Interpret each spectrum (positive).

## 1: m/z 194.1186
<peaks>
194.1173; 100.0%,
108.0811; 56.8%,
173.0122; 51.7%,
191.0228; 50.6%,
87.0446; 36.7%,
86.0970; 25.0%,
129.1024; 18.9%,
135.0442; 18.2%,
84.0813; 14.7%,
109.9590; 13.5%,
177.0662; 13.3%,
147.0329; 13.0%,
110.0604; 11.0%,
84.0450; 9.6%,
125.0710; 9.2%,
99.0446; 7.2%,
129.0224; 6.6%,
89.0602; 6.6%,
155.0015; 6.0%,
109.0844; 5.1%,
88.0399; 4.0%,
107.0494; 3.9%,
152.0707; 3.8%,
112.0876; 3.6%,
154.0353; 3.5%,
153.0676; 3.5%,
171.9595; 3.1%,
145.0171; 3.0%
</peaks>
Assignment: Losses from the precursor: C3H9N to 135.0442. Fragments with one fitting formula: 152.0707 C8H10NO2+, 110.0604 C6H8NO+, 108.0811 C7H10N+, 107.0494 C7H7O+, 99.0446 C5H7O2+, 89.0602 C4H9O2+, 88.0399 C3H6NO2+, 87.0446 C4H7O2+, 86.0970 C5H12N+, 84.0813 C5H10N+, 84.0450 C4H6NO+. Commonly read as 86.0970 (leucine or isoleucine immonium), 84.0813 (lysine or pipecolate immonium), 84.0450 (glutamate or glutamine fragment), though other structures fit. tR 32 s.

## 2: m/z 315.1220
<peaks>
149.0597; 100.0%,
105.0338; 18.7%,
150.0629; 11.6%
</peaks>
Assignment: [M+H]+ of C18H18O5; probably Diethylene glycol dibenzoate, O=C(OCCOCCOC(=O)c1ccccc1)c1ccccc1 or a near isomer. Estimated probability 0.89. tR 9 s.
Peak assignments: 149.0597 C9H9O2+; 105.0338 C7H5O+
Ranked candidates for C18H18O5 [M+H]+: Diethylene glycol dibenzoate, O=C(OCCOCCOC(=O)c1ccccc1)c1ccccc1 (0.42); other (0.58)

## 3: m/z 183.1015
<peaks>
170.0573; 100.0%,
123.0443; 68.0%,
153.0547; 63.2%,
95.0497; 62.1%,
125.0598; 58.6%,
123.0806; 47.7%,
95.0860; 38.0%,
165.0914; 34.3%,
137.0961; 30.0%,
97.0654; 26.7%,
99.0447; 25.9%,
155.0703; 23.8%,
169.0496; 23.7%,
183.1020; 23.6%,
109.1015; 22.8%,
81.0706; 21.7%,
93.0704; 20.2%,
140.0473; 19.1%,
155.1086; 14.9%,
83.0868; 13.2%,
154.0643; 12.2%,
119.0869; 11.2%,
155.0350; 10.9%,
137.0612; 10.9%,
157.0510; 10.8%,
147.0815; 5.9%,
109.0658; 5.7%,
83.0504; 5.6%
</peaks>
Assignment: C10H15O3+; most likely C10H14O3 as [M+H]+. No structure assigned. Estimated probability 0.85. tR 15 s.
Peak assignments: 183.1020 precursor; 165.0914 C10H13O2+; 155.0703 C8H11O3+; 153.0547 C8H9O3+; 147.0815 C10H11O+; 140.0473 C7H8O3+•; 137.0961 C9H13O+; 125.0598 C7H9O2+; 123.0443 C7H7O2+; 109.1015 C8H13+; 109.0658 C7H9O+; 99.0447 C5H7O2+; 97.0654 C6H9O+; 95.0860 C7H11+; 95.0497 C6H7O+; 93.0704 C7H9+; 81.0706 C6H9+

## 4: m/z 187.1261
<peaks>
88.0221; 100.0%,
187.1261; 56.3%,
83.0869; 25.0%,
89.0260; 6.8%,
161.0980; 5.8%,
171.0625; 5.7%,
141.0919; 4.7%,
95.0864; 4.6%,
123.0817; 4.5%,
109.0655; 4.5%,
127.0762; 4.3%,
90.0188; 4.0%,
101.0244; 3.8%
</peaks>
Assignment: [M+H]+ of C9H18N2S, probably 3-cyclohexyl-1,1-dimethylthiourea, CN(C)C(=S)NC1CCCCC1. This scan alone may not settle the call. Estimated probability 0.73. tR 12 s.
Peak assignments: 187.1261 precursor; 95.0864 C7H11+; 88.0221 C3H6NS+
Ranked candidates for C9H18N2S [M+H]+: 3-cyclohexyl-1,1-dimethylthiourea, CN(C)C(=S)NC1CCCCC1 (0.73); other (0.27)

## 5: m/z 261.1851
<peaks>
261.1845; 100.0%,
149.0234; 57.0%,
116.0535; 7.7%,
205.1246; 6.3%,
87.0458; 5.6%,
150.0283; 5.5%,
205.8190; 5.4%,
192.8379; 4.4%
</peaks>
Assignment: Ion formula probably C17H25O2+. This scan alone may not settle the call. tR 17 s.

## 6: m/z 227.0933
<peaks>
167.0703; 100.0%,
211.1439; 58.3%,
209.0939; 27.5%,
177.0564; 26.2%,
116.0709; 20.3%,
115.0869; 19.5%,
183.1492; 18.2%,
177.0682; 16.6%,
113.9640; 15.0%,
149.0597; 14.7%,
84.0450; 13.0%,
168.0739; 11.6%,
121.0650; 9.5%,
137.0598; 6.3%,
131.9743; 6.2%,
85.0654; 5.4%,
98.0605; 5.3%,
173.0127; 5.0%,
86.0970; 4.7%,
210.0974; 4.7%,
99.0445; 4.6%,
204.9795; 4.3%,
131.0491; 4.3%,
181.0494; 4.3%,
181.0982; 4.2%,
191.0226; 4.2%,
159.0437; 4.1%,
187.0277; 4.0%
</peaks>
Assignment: C11H15O5+; most likely C11H14O5 as [M+H]+. No structure assigned. Much of the strong signal is not assigned to this ion. tR 31 s.

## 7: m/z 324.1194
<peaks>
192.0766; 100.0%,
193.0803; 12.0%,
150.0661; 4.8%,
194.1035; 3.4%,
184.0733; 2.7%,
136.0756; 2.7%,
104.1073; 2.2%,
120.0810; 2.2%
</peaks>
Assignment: Tentative formulas, best first: C14H18N3O6+ (score 0.58, explains 83%). Top candidate: [M+H]+ of C14H17N3O6. Assuming C14H18N3O6+: main product ions: 192.0766 C9H10N3O2+, 150.0661 C7H8N3O+. Losses from the precursor: C5H8O4 to 192.0766. tR 33 s.

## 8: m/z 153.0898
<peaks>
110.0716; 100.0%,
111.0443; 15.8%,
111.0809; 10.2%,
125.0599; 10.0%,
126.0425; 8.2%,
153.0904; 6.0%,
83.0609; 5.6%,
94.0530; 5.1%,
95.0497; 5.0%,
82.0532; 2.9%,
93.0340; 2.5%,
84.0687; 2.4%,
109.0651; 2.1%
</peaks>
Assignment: C9H13O2+; most likely C9H12O2 as [M+H]+. No structure assigned. tR 9 s.

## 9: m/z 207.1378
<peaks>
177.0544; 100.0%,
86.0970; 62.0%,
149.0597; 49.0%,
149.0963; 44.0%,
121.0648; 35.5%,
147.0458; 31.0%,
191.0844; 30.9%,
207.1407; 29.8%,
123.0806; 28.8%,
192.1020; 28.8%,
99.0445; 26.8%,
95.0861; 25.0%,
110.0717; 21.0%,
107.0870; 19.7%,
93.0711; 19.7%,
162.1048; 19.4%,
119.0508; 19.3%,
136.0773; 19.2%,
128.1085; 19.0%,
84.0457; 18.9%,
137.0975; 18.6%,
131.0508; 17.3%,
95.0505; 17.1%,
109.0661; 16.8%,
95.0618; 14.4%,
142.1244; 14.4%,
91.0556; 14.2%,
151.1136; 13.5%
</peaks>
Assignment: Fragments with one fitting formula: 149.0963 C10H13O+, 121.0648 C8H9O+, 99.0445 C5H7O2+, 95.0861 C7H11+, 86.0970 C5H12N+. Commonly read as 86.0970 (leucine or isoleucine immonium), though other structures fit. tR 31 s.

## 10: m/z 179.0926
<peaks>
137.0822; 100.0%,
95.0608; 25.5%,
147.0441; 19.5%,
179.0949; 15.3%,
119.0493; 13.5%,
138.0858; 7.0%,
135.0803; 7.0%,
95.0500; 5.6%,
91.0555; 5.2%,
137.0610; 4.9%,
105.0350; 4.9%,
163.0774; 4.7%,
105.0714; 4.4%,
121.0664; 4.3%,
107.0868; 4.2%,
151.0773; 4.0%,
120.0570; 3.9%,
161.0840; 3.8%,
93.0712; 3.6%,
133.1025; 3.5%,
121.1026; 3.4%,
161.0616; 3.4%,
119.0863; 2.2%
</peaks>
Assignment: Ion formula probably C8H11N4O+. This scan alone may not settle the call. Estimated probability 0.78. tR 8 s.
Peak assignments: 179.0949 precursor; 137.0822 C6H9N4+; 95.0608 C5H7N2+; 95.0500 C6H7O+

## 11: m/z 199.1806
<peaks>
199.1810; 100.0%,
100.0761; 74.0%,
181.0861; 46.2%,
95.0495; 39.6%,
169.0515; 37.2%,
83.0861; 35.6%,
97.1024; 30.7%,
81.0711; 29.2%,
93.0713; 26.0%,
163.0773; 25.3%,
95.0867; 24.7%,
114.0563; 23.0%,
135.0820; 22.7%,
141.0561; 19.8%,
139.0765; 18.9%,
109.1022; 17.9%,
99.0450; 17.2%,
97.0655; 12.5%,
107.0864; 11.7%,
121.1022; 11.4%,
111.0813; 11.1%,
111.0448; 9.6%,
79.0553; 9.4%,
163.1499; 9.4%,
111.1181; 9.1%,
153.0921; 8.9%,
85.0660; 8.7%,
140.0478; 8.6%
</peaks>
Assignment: Ion formula probably C11H23N2O+. This ion alone may not settle the call. tR 26 s.

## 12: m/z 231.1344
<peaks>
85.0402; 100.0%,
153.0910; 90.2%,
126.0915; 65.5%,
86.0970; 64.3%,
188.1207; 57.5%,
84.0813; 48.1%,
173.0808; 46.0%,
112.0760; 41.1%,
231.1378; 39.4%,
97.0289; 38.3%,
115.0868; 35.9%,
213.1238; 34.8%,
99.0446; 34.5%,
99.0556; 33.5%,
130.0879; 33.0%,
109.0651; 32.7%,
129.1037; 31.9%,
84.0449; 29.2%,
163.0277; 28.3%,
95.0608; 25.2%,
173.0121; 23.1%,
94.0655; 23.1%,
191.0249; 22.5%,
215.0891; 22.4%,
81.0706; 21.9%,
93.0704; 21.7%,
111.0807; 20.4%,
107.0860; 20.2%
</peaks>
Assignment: Ion formula probably C10H19N2O4+. Estimated probability 0.83. tR 32 s.
Peak assignments: 213.1238 C10H17N2O3+; 173.0808 C8H13O4+; 153.0910 C9H13O2+; 126.0915 C7H12NO+; 115.0868 C5H11N2O+; 112.0760 C6H10NO+; 111.0807 C7H11O+; 109.0651 C7H9O+; 107.0860 C8H11+; 99.0556 C4H7N2O+; 99.0446 C5H7O2+; 97.0289 C5H5O2+; 95.0608 C5H7N2+; 94.0655 C6H8N+; 93.0704 C7H9+; 86.0970 C5H12N+; 85.0402 C3H5N2O+; 84.0813 C5H10N+; 84.0449 C4H6NO+; 81.0706 C6H9+

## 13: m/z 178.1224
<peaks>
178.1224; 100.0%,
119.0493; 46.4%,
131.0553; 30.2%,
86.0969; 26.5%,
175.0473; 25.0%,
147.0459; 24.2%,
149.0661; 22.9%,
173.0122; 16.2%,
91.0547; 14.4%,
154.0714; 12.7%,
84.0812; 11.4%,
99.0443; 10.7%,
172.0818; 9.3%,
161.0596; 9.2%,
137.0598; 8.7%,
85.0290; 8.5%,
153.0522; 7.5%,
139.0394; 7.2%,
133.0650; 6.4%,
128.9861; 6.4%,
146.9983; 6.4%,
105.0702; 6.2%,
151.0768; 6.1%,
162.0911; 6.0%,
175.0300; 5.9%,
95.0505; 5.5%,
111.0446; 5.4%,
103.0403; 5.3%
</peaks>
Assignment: C11H16NO+; most likely C11H15NO as [M+H]+. No structure assigned. tR 33 s.

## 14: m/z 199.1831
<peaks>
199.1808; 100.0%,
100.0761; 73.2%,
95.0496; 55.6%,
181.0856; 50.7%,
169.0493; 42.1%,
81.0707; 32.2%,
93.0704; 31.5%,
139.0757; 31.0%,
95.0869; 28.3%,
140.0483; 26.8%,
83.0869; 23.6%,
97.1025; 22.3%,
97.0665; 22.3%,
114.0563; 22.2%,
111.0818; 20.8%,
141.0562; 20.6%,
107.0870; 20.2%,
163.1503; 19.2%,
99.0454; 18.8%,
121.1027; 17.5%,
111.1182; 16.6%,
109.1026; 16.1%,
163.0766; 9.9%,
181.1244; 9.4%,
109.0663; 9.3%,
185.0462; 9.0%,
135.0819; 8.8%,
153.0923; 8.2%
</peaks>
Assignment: Not annotated. tR 5 s.

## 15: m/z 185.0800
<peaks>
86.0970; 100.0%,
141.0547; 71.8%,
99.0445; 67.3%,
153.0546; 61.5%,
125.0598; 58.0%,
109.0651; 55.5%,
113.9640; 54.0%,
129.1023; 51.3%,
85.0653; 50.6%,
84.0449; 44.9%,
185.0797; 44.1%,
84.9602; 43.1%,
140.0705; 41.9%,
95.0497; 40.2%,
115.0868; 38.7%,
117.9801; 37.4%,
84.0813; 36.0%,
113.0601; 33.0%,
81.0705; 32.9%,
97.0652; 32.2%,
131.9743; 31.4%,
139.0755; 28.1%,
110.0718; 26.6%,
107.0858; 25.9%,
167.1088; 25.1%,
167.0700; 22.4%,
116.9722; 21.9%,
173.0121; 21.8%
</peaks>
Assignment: Losses from the precursor: H2O to 167.0700, CH4O to 153.0546, CH2O2 to 139.0755, C2H4O2 to 125.0598. Fragments with one fitting formula: 153.0546 C8H9O3+, 141.0547 C7H9O3+, 140.0705 C7H10NO2+, 125.0598 C7H9O2+, 115.0868 C5H11N2O+, 113.0601 C6H9O2+, 109.0651 C7H9O+, 107.0858 C8H11+, 99.0445 C5H7O2+, 97.0652 C6H9O+, 95.0497 C6H7O+, 85.0653 C5H9O+, 81.0705 C6H9+. tR 32 s.

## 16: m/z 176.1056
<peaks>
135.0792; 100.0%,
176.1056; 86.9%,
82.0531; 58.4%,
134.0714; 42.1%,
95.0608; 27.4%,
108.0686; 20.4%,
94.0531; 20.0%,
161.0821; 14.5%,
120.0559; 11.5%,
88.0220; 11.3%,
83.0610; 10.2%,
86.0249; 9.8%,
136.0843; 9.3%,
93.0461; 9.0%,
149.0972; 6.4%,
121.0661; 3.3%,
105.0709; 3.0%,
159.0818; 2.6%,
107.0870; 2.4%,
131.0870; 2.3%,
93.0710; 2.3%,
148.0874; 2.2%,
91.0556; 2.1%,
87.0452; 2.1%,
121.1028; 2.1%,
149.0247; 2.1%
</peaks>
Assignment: Fragments with one fitting formula: 161.0821 C8H9N4+, 134.0714 C7H8N3+, 120.0559 C6H6N3+. tR 3 s.

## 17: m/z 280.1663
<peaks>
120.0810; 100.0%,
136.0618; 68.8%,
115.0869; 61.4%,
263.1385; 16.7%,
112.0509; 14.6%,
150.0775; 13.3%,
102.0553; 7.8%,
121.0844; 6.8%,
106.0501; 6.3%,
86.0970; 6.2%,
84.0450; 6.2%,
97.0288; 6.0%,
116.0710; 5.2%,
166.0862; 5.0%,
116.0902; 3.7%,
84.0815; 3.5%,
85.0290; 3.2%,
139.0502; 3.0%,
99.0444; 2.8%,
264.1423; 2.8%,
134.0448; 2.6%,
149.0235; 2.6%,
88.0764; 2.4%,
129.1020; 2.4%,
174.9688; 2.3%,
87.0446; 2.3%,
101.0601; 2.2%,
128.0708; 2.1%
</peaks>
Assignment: Ion formula probably C14H22N3O3+. This scan alone may not settle the call. Estimated probability 0.70. tR 32 s.
Peak assignments: 263.1385 C14H19N2O3+; 166.0862 C9H12NO2+; 120.0810 C8H10N+; 116.0710 C5H10NO2+; 115.0869 C5H11N2O+; 112.0509 C4H6N3O+; 106.0501 C3H8NO3+; 102.0553 C4H8NO2+; 97.0288 C5H5O2+; 86.0970 C5H12N+; 84.0450 C4H6NO+

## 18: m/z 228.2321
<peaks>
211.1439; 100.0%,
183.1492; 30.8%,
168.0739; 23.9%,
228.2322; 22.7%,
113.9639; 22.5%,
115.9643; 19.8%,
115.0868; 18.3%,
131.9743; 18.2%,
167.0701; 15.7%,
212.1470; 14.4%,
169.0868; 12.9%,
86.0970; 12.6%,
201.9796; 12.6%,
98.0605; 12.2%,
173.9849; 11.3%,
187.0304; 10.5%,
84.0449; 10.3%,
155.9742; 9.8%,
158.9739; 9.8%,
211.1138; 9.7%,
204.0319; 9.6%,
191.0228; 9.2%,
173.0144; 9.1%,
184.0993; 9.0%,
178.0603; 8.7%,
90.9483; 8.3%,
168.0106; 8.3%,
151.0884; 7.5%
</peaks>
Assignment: Ion formula probably C14H30NO+. This scan alone may not settle the call. Much of the strong signal is not assigned to this ion. tR 31 s.

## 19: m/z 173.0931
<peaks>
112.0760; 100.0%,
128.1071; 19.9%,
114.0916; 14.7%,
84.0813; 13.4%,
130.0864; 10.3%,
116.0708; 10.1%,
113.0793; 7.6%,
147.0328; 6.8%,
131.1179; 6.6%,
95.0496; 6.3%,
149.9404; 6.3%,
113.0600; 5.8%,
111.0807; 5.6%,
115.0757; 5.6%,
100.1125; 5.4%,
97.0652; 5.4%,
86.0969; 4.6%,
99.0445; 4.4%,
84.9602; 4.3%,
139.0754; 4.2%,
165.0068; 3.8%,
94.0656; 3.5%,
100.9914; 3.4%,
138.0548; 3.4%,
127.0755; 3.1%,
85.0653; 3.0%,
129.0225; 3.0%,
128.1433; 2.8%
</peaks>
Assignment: C7H13N2O3+; most likely C7H12N2O3 as [M+H]+. No structure assigned. Estimated probability 0.85. tR 32 s.
Peak assignments: 130.0864 C6H12NO2+; 116.0708 C5H10NO2+; 115.0757 C6H11O2+; 114.0916 C6H12NO+; 113.0600 C6H9O2+; 112.0760 C6H10NO+; 99.0445 C5H7O2+; 97.0652 C6H9O+; 95.0496 C6H7O+; 86.0969 C5H12N+; 84.0813 C5H10N+

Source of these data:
Listed for the study as a whole: Homo sapiens, environmental samples
Instrument: Orbitrap (Q-Exactive)
Preparation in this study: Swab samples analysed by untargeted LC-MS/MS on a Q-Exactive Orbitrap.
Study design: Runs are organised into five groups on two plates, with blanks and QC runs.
Material: swab
MassIVE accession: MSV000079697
